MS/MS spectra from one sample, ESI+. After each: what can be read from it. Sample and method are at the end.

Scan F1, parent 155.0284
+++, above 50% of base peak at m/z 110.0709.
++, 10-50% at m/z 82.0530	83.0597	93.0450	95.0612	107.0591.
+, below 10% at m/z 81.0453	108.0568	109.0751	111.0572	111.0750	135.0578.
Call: Fragments with one fitting formula: 95.0612 C5H7N2+, 83.0597 C4H7N2+, 81.0453 C4H5N2+. No confident formula. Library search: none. RT 0.2 min.

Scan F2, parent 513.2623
+++, above 50% of base peak at m/z 457.2334 [C23H38O7P+ loss of C3H4O].
++, 10-50% at m/z 104.1067	131.0855 [C10H11+]	133.1009 [C10H13+]	146.9805	155.0105 [C3H8O5P+]	267.2078 [C13H32O3P+]	285.2221 [C20H29O+]	311.2575 [C19H35O3+]	458.2364.
+, below 10% at m/z 86.0950	98.9831 [H4O4P+]	119.0851 [C9H11+]	145.1013 [C11H13+]	159.1168 [C12H15+]	171.1197	173.1308	184.0750	187.1486 [C14H19+]	201.1637 [C15H21+]	211.1485 [C16H19+]	359.2583 [C23H35O3+].
Call: Tentatively the lipid LPG 20:5 (C26H43O9P, [M+H-H2O]+). Another ion of the same compound would help confirm this. RT 6.6 min.

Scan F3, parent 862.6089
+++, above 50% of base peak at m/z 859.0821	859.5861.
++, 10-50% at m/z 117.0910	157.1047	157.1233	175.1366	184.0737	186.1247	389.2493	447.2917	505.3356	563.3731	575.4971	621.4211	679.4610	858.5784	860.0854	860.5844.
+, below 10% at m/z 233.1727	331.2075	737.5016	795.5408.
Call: Fragments with one fitting formula: 117.0910 C6H13O2+. No confident formula. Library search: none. RT 10.8 min.

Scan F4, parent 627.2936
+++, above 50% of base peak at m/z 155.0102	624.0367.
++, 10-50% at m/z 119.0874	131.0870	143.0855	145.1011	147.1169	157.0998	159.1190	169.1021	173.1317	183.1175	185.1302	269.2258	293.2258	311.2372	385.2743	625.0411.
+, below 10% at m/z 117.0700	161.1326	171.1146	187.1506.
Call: Fragments with one fitting formula: 173.1317 C13H17+, 161.1326 C12H17+, 147.1169 C11H15+, 145.1011 C11H13+, 143.0855 C11H11+, 117.0700 C9H9+. No confident formula. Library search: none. RT 6.6 min.

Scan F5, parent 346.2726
+++, above 50% of base peak at m/z 179.1434 [C12H19O+].
++, 10-50% at m/z 123.0806 [C8H11O+]	293.2144.
+, below 10% at m/z 130.9992	180.1500	303.1807	307.2210	331.2649.
Call: Probably NAE 18:2, C20H37NO2, as [M+Na]+. Another ion of the same compound would help confirm this. RT 7.7 min.

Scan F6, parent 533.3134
+++, above 50% of base peak at m/z 381.3163 [C24H45OS+]	399.3272 [C24H47O2S+].
++, 10-50% at m/z 145.1007 [C11H13+]	363.3060 [C24H43S+]	382.3216	400.3321	417.3401 [C24H49O3S+]	461.2722 [C27H41O4S+ loss of H8O4]	479.2889	480.2905 [C27H44O5S+•].
+, below 10% at m/z 159.1150	213.1653	227.1770	255.2119 [C19H27+]	281.2274 [C21H29+]	291.2319 [C19H31O2+]	299.2371	371.1940	401.3322	418.3375	462.2683	497.2872.
Call: Tentatively CC(CCCC(CO)CO)C1CCC2C3C(O)CC4CC(OS(=O)(=O)O)CCC4(C)C3CC(O)C12C or a related isomer (C27H48O8S, [M+H]+). RT 5.5 min.
Candidates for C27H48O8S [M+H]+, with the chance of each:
- 5b-Cyprinol sulfate, CC(CCCC(CO)COS(=O)(=O)O)C1CCC2C3C(O)CC4CC(O)CCC4(C)C3CC(O)C12C, p=0.25
- CC(CCCC(CO)CO)C1CCC2C3C(O)CC4CC(OS(=O)(=O)O)CCC4(C)C3CC(O)C12C, p=0.09
- CC(CO)C(CCC(C)C1CCC2C3C(O)CC4CC(O)CCC4(C)C3CC(O)C12C)OS(=O)(=O)O (in silico), p=0.03
- other, p=0.63

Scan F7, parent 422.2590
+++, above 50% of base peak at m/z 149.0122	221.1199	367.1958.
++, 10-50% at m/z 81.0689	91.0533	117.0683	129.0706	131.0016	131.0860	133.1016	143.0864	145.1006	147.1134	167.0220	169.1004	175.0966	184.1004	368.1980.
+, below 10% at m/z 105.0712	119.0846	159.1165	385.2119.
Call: Fragments with one fitting formula: 169.1004 C13H13+, 159.1165 C12H15+, 145.1006 C11H13+, 133.1016 C10H13+, 131.0860 C10H11+, 129.0706 C10H9+, 119.0846 C9H11+, 91.0533 C7H7+, 81.0689 C6H9+. No confident formula. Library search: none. RT 8.1 min.

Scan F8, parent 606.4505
+++, above 50% of base peak at m/z 184.0739.
++, 10-50% at m/z 104.1086	606.4490 [precursor].
+, below 10% at m/z 124.9980	185.0770	588.4406 [C32H63NO6P+ loss of H2O].
Call: Tentatively the lipid LPC 24:1 (C32H64NO7P, [M+H]+). RT 9.1 min.

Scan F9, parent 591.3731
+++, above 50% of base peak at m/z 315.1638 [C12H27O9+].
++, 10-50% at m/z 316.1668	333.1742.
+, below 10% at m/z 334.1773.
Call: Best ion formula, uncertain: C30H55O11+. This scan alone may not settle the call. RT 7.9 min.
Candidates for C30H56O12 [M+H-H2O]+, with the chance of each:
- CCCCCCCCCCCCCCCCCC(=O)OCC1OC(OC2(CO)OC(CO)C(O)C2O)C(O)C(O)C1O, p=0.17
- CCCCCCCCCCCCCCCCCC(=O)OCC1(OC2OC(CO)C(O)C(O)C2O)OC(CO)C(O)C1O, p=0.06
- other, p=0.77

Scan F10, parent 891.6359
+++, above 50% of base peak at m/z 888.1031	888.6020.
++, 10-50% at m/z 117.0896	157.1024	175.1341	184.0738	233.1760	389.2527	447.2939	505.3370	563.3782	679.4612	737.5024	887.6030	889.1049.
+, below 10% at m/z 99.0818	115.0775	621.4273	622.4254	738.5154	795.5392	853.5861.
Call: Likely siloxane background ion. This scan alone may not settle the call. RT 11.0 min.

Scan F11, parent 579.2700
+++, above 50% of base peak at m/z 195.0027 [C3H9NaO6P+]	579.2707 [precursor].
++, 10-50% at m/z 176.9932	385.2743 [C25H37O3+]	425.2626	487.2225.
+, below 10% at m/z 120.9656	147.1175 [C11H15+]	155.0107	184.0749	269.0402	367.2007	408.2538	488.2245	503.1970	504.1920	505.2164	521.1961	561.2604 [C28H43NaO8P+ loss of H2O]	577.2480.
Call: Probably LPG 22:6, C28H45O9P, as [M+Na]+. RT 6.9 min.

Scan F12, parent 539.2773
+++, above 50% of base peak at m/z 155.0102 [C3H8O5P+].
++, 10-50% at m/z 98.9846 [H4O4P+]	105.0704 [C8H9+]	119.0859 [C9H11+]	131.0855 [C10H11+]	133.1012 [C10H13+]	145.1013 [C11H13+]	147.1165 [C11H15+]	157.0995	159.1192	171.1162 [C13H15+]	173.1326 [C13H17+]	184.0737	185.1328 [C14H17+]	199.1486 [C15H19+]	311.2362 [C22H31O+]	385.2755	483.2501 [C25H40O7P+ loss of C3H4O].
+, below 10% at m/z 129.0685	143.0845 [C11H11+]	183.1155 [C14H15+]	227.1780 [C17H23+].
Call: Tentatively the lipid LPG 22:6 (C28H45O9P, [M+H-H2O]+). Another ion of the same compound would help confirm this. RT 6.9 min.

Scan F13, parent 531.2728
+++, above 50% of base peak at m/z 359.2580 [C23H35O3+].
++, 10-50% at m/z 93.0701 [C7H9+]	98.9838 [H4O4P+]	105.0699 [C8H9+]	117.0699 [C9H9+]	119.0849 [C9H11+]	129.0551 [C6H9O3+]	131.0848 [C10H11+]	133.0993	145.0999	147.1165 [C11H15+]	155.0098 [C3H8O5P+]	159.1163 [C12H15+]	173.0212 [C3H10O6P+]	184.0738	201.1633 [C15H21+]	247.0580 [C6H16O8P+]	267.2101 [C20H27+]	285.2198 [C20H29O+]	360.2602	477.1728.
+, below 10% at m/z 185.1324 [C14H17+].
Call: Tentatively the lipid LPG 20:5 (C26H43O9P, [M+H]+). RT 6.6 min.

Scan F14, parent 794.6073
+++, above 50% of base peak at m/z 184.0734.
++, 10-50% at m/z 185.0762	792.5899.
+, below 10% at m/z 146.9816	186.0783	606.5558 [C35H77NO4P+]	655.5673 [C43H75O4+]	733.5193	734.5189	794.6065 [precursor].
Call: Best ion formula, uncertain: C46H85NO7P+. Class: Glycerophospholipids. RT 10.2 min.

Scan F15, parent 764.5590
+++, above 50% of base peak at m/z 184.0735.
++, 10-50% at m/z 146.9812 [C2H5NaO4P+]	705.4858 [C39H71NaO7P+ loss of C3H9N]	764.5575 [precursor].
+, below 10% at m/z 185.0774	706.4890.
Call: Best ion formula, uncertain: C42H80NNaO7P+. RT 9.1 min.

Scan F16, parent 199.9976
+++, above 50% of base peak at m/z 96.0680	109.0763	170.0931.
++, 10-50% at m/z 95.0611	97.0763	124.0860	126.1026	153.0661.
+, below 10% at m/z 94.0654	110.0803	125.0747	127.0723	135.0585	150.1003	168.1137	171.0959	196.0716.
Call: No confident formula. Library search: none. RT 0.2 min.

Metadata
Source given for the study: food metagenome
Mass spectrometer: maXis
Material: food and beverage
Method: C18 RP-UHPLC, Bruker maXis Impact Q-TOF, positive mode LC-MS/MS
Extract: ethanol
Title: Global Foodomics dataset 3500
MassIVE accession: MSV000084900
